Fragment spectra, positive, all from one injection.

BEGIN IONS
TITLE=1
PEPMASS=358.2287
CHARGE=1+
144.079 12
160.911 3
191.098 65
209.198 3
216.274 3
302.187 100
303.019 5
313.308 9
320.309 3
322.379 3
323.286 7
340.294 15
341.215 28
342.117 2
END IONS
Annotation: Ion formula probably C21H29FN3O+. RT 8.7 min.

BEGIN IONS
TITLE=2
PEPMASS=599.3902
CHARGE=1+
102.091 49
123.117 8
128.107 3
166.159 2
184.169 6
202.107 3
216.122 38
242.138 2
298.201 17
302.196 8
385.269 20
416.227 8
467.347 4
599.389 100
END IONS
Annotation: Ranked ion formulas (unconfirmed): C31H55N2O9+, score 0.08. Small ions: 123.117 C9H15+. RT 8.9 min.

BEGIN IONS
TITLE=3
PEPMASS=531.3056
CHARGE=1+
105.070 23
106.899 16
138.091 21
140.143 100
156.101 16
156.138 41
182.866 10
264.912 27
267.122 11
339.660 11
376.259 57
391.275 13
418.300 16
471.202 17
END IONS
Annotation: Small ions: 140.143 C9H18N+, 105.070 C8H9+. RT 8.9 min.

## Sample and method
Organism: Homo sapiens
MS platform: LTQ Orbitrap Velos
This injection: time: 12 h; treatment: icMERS-CoV infection; method: lipidomics LC-MS/MS, HSST3 column, positive mode; material: primary lung fibroblasts
Title: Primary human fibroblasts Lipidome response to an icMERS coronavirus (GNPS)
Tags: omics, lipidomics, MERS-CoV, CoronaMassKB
